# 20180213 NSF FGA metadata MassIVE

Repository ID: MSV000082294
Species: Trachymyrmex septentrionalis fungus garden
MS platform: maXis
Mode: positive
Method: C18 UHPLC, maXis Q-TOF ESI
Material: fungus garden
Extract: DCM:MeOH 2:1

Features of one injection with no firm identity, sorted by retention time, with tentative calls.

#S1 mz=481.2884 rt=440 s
m/z 153.064 (I 11)
m/z 168.065 (I 5)
m/z 171.114 (I 11)
m/z 279.874 (I 8)
m/z 300.069 (I 7)
m/z 301.835 (I 4)
m/z 309.133 (I 5)
m/z 337.147 (I 7)
m/z 355.171 (I 21)
m/z 355.227 (I 100) = C23H31O3+
m/z 356.230 (I 36)
m/z 368.717 (I 3)
m/z 375.074 (I 7)
m/z 379.228 (I 6) = C25H31O3+
m/z 383.338 (I 7)
m/z 425.823 (I 7)
m/z 441.283 (I 7)
m/z 463.294 (I 4)
m/z 479.297 (I 5)
-> Likely formula C28H42O5 ([M+Na]+, ion C28H42NaO5+). A better scan would help confirm this.
Candidates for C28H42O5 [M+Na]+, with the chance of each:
  Chaxine B, CC(C)C(C)C=CC(C)C1CCC2C(=CC(=O)OC3(C)CCC(O)CC3=O)C(=O)CCC21C: 0.29
  not listed: 0.71

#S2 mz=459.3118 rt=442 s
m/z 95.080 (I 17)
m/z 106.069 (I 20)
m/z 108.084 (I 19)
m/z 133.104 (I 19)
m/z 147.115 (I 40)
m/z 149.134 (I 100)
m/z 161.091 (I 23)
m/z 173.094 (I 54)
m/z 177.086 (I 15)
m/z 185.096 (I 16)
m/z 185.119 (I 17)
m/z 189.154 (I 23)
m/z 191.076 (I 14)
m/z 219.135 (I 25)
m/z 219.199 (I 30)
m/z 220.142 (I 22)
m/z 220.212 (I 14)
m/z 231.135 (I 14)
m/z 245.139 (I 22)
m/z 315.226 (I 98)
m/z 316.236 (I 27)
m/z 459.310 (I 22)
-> Ion formula probably C28H43O5+. A better scan would help confirm this. Much of the strong signal is not assigned to this ion.

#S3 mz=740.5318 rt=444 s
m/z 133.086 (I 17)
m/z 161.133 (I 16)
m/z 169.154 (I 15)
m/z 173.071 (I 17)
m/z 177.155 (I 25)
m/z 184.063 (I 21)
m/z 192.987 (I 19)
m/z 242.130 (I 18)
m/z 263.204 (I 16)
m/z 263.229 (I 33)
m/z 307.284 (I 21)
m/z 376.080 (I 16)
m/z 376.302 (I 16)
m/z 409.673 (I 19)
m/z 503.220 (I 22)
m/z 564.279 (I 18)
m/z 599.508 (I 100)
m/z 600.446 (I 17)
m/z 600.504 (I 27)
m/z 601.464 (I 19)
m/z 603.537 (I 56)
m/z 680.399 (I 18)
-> Mass differences fit C2H8NO4P to 599.508. Small ions: 161.133 C12H17+. No confident formula. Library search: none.

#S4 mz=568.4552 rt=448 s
m/z 99.081 (I 3)
m/z 102.090 (I 18) = C5H12NO+
m/z 123.114 (I 26)
m/z 156.060 (I 3)
m/z 266.139 (I 6) = C14H20NO4+
m/z 291.161 (I 6)
m/z 311.293 (I 37) = C20H39O2+
m/z 312.293 (I 4)
m/z 368.352 (I 100) = C23H46NO2+
m/z 369.353 (I 18)
m/z 394.370 (I 7) = C25H48NO2+
m/z 395.368 (I 4)
m/z 451.433 (I 3)
m/z 568.456 (I 15) = C33H62NO6+ precursor
-> Likely formula C33H61NO6 ([M+H]+, ion C33H62NO6+).
Candidates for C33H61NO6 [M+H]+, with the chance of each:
  CCCCCCCCCCCCCCCCCC(=O)OCCN1C(C)(C)CC(OC(=O)CCC(=O)O)CC1(C)C (in silico): 0.21
  not listed: 0.79

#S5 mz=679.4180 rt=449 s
m/z 132.040 (I 2)
m/z 159.123 (I 2)
m/z 235.083 (I 2) = C9H15O7+
m/z 267.111 (I 2)
m/z 267.134 (I 3) = C16H20NaO2+
m/z 268.131 (I 2)
m/z 287.180 (I 2)
m/z 301.191 (I 2)
m/z 312.224 (I 2)
m/z 323.198 (I 2)
m/z 339.217 (I 2) = C19H31O5+
m/z 379.296 (I 2)
m/z 401.238 (I 2)
m/z 401.264 (I 2) = C23H38NaO4+
m/z 433.262 (I 2)
m/z 490.250 (I 3)
m/z 491.285 (I 2)
m/z 603.142 (I 2)
m/z 634.394 (I 2)
m/z 641.438 (I 2)
m/z 677.379 (I 2)
m/z 679.422 (I 100) = C39H60NaO8+ precursor
-> Tentatively CC(C)(C)c1cc(CCC(=O)OCC(CO)(CO)COC(=O)CCc2cc(C(C)(C)C)c(O)c(C(C)(C)C)c2)cc(C(C)(C)C)c1O (C39H60O8, [M+Na]+). Class: Benzene and substituted derivatives. Another ion of the same compound would help confirm this.

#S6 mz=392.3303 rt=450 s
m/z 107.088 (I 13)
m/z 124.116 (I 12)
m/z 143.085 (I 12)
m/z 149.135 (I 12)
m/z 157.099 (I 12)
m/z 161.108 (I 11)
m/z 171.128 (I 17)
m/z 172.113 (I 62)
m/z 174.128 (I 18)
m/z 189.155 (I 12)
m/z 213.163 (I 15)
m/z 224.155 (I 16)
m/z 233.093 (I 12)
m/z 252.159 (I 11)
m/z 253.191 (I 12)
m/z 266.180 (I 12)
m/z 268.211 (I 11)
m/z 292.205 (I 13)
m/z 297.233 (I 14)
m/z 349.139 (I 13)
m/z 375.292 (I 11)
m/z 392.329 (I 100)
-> Small ions: 174.128 C12H16N+, 172.113 C12H14N+. Ranked ion formulas (unconfirmed): C28H42N+, score 0.36. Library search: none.

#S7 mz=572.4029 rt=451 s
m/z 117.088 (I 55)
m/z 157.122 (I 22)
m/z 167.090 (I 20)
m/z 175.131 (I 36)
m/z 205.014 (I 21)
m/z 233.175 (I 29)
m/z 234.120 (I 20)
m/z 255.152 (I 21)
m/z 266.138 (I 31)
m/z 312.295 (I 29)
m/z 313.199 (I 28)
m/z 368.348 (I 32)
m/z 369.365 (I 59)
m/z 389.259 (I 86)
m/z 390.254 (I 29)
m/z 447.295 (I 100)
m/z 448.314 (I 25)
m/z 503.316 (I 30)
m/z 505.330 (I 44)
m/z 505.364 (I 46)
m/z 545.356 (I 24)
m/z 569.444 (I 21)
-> Ion formula probably C27H58NO11+. The call may need more than this one scan. Much of the strong signal is not assigned to this ion.

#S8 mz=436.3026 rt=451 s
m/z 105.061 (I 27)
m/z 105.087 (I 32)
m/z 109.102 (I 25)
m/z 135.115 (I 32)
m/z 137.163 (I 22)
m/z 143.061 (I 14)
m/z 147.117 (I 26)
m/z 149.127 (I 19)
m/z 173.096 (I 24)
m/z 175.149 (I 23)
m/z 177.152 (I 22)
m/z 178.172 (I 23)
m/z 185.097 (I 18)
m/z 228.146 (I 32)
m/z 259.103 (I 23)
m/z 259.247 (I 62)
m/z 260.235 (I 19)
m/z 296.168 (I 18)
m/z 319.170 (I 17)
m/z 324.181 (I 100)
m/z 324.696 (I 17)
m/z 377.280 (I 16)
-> Small ions: 149.127 C6H17N2O2+, 147.117 C11H15+. No confident formula. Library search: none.

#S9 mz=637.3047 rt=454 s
m/z 147.115 (I 12) = C11H15+
m/z 239.045 (I 7)
m/z 295.107 (I 4)
m/z 337.021 (I 49)
m/z 338.028 (I 6)
m/z 393.085 (I 49) = C15H23O8P2+
m/z 394.092 (I 9)
m/z 469.121 (I 9)
m/z 525.175 (I 48) = C25H35O8P2+
m/z 526.179 (I 15)
m/z 581.243 (I 100) = C29H43O8P2+ (loss of C4H8)
m/z 582.245 (I 37)
m/z 583.250 (I 6)
m/z 637.307 (I 15) = C33H51O8P2+ precursor
-> Ion formula probably C33H51O8P2+.
Candidates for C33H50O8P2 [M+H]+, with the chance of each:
  CC(C)(C)c1ccc(OP2(=O)OCC3(CO2)COP(=O)(Oc2ccc(C(C)(C)C)cc2C(C)(C)C)OC3)c(C(C)(C)C)c1: 0.47
  not listed: 0.53

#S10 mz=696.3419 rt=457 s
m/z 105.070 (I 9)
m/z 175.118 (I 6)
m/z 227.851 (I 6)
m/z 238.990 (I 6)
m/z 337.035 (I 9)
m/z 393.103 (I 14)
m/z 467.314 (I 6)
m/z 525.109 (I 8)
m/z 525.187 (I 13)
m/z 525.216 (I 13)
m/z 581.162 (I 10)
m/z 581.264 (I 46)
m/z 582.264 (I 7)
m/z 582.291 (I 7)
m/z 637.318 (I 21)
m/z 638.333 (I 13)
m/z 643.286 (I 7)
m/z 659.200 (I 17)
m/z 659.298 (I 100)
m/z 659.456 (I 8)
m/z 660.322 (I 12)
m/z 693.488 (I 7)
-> Mass differences fit 2 H2O to 660.322. Small ions: 105.070 C8H9+. No confident formula. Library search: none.

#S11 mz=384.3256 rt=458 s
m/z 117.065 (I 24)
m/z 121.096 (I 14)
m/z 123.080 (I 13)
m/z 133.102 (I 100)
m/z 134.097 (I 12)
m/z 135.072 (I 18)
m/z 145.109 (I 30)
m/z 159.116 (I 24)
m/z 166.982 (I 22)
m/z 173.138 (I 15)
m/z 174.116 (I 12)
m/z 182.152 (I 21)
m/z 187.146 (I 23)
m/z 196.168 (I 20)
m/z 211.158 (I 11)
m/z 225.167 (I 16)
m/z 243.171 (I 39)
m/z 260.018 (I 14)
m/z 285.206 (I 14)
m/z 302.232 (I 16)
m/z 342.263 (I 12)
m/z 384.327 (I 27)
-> Ion formula probably C26H42NO+. Much of the strong signal is not assigned to this ion.

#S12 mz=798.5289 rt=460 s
m/z 95.086 (I 10) = C7H11+
m/z 102.053 (I 23) = C4H8NO2+
m/z 107.085 (I 11) = C8H11+
m/z 117.958 (I 8)
m/z 120.078 (I 9)
m/z 152.146 (I 7)
m/z 184.072 (I 62) = C5H15NO4P+
m/z 185.070 (I 8)
m/z 189.002 (I 7) = C6H5O7+
m/z 264.246 (I 8)
m/z 319.184 (I 9)
m/z 344.201 (I 8)
m/z 354.170 (I 7) = C21H24NO4+
m/z 382.857 (I 7)
m/z 464.254 (I 7) = C25H39NO5P+
m/z 505.337 (I 10)
m/z 538.527 (I 10)
m/z 598.473 (I 7)
m/z 599.502 (I 100) = C39H67O4+
m/z 600.503 (I 17)
m/z 603.519 (I 7) = C35H71O7+
m/z 795.477 (I 8)
-> Likely formula C43H76NO10P ([M+H]+, ion C43H77NO10P+). Class: Glycerophospholipids.

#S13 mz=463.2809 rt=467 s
m/z 131.044 (I 2)
m/z 355.222 (I 39) = C21H32NaO3+
m/z 356.188 (I 2)
m/z 356.223 (I 12)
m/z 357.228 (I 1)
m/z 461.319 (I 1)
m/z 463.280 (I 100) = C28H40NaO4+ precursor
-> Likely formula C28H40O4 ([M+Na]+, ion C28H40NaO4+). Another ion of the same compound would help confirm this.

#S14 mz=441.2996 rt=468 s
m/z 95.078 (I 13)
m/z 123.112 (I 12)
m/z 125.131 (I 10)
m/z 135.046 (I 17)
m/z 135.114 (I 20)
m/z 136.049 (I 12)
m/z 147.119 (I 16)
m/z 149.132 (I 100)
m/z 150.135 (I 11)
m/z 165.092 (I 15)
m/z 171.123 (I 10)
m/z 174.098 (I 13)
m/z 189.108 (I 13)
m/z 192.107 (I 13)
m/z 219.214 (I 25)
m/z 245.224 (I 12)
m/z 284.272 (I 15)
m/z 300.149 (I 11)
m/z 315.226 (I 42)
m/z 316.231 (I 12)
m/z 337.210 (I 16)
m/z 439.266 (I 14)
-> The ion is C28H41O4+. A better scan would help confirm this. Much of the strong signal is not assigned to this ion.

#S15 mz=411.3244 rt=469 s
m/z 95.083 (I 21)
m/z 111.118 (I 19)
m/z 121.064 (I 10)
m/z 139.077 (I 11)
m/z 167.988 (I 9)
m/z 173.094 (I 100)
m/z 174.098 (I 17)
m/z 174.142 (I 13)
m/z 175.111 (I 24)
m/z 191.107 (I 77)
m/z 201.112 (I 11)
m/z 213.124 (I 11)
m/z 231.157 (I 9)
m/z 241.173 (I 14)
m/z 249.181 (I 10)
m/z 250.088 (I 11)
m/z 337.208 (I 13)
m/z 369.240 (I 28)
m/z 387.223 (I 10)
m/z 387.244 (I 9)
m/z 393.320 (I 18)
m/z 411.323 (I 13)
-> The ion is C28H43O2+. Much of the strong signal is not assigned to this ion.

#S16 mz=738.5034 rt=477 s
m/z 95.088 (I 12)
m/z 117.111 (I 14)
m/z 120.967 (I 63) = C2H2O4P+
m/z 121.101 (I 23) = C9H13+
m/z 123.081 (I 18) = C8H11O+
m/z 125.127 (I 12)
m/z 145.995 (I 16)
m/z 155.182 (I 14)
m/z 164.007 (I 100) = C2H8NNaO4P+
m/z 193.166 (I 15)
m/z 306.282 (I 29)
m/z 337.283 (I 16)
m/z 575.492 (I 29)
m/z 597.477 (I 69)
m/z 598.480 (I 19)
m/z 599.502 (I 75) = C37H68NaO4+
m/z 600.496 (I 21)
m/z 600.540 (I 12)
m/z 601.530 (I 30) = C36H74O4P+
m/z 695.465 (I 30) = C37H69NaO8P+ (loss of C2H5N)
m/z 735.421 (I 16)
m/z 738.500 (I 11) = C39H74NNaO8P+ precursor
-> Likely the lipid PE 34:2 (C39H74NO8P, [M+Na]+).

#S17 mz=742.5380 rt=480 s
m/z 95.084 (I 28) = C7H11+
m/z 97.097 (I 13)
m/z 109.104 (I 17)
m/z 111.076 (I 14)
m/z 120.968 (I 15) = C2H2O4P+
m/z 121.096 (I 20)
m/z 123.116 (I 21) = C9H15+
m/z 124.013 (I 17)
m/z 133.100 (I 20) = C10H13+
m/z 137.132 (I 18) = C10H17+
m/z 184.075 (I 39) = C12H10NO+
m/z 263.239 (I 18)
m/z 306.284 (I 14)
m/z 308.298 (I 20)
m/z 339.287 (I 14) = C21H39O3+
m/z 598.490 (I 19) = C35H69NO4P+
m/z 599.503 (I 54) = C39H67O4+
m/z 600.511 (I 26) = C35H71NO4P+
m/z 601.521 (I 100) = C39H69O4+
m/z 602.529 (I 55) = C35H73NO4P+
m/z 603.538 (I 62) = C39H71O4+
m/z 604.534 (I 40)
-> The ion is C41H77NO8P+. Class: Glycerophospholipids. A better scan would help confirm this.

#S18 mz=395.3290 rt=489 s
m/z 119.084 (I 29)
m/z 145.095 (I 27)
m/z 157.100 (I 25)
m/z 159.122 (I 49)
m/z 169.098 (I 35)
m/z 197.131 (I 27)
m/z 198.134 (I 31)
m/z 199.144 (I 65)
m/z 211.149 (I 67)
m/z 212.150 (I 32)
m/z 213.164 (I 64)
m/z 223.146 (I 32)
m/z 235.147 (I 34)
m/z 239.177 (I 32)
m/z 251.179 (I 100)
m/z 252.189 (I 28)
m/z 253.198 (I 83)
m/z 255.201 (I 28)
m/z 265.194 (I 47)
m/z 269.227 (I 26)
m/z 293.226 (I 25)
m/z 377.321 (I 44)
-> Ion formula probably C28H43O+. Much of the strong signal is not assigned to this ion.

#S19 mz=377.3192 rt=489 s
m/z 107.087 (I 4) = C8H11+
m/z 117.071 (I 5) = C9H9+
m/z 121.098 (I 7)
m/z 123.120 (I 7)
m/z 129.066 (I 3)
m/z 135.114 (I 5)
m/z 136.121 (I 3)
m/z 149.132 (I 12) = C11H17+
m/z 157.100 (I 100) = C12H13+
m/z 158.111 (I 4)
m/z 159.116 (I 44) = C12H15+
m/z 160.124 (I 4)
m/z 171.119 (I 16)
m/z 172.120 (I 4)
m/z 173.138 (I 4)
m/z 184.085 (I 4)
m/z 197.134 (I 5)
m/z 205.204 (I 6)
m/z 251.180 (I 5) = C19H23+
m/z 283.244 (I 3)
m/z 377.320 (I 51) = C28H41+ precursor
-> Ion formula probably C28H41+.

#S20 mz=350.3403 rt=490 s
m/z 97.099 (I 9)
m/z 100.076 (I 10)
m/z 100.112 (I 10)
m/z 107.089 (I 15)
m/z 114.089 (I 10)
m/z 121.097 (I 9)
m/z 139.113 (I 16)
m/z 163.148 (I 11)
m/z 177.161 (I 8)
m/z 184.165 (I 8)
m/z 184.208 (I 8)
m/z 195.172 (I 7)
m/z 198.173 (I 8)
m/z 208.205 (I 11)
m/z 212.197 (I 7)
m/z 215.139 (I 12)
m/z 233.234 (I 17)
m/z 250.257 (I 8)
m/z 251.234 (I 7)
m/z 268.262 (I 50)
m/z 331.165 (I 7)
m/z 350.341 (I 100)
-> Small ions: 163.148 C12H19+, 139.113 C9H15O+, 100.112 C6H14N+. No confident formula. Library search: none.

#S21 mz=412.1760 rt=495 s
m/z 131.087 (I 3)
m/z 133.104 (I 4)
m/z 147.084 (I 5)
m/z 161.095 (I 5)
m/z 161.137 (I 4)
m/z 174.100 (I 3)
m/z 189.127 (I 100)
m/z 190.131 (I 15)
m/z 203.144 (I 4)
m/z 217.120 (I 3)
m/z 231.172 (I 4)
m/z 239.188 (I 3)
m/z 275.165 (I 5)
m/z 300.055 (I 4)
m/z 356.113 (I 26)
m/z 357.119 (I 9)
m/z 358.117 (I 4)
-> Likely metal adduct ion.

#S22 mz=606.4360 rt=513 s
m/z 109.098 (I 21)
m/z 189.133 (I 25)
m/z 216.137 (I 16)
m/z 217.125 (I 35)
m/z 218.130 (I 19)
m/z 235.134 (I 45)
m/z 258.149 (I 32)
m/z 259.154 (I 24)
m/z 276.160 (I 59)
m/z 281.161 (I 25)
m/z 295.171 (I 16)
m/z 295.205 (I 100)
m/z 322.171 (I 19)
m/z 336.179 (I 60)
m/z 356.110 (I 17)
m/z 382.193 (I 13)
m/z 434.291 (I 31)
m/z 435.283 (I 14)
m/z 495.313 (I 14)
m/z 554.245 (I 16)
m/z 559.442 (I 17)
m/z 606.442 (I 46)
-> No confident formula. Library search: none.
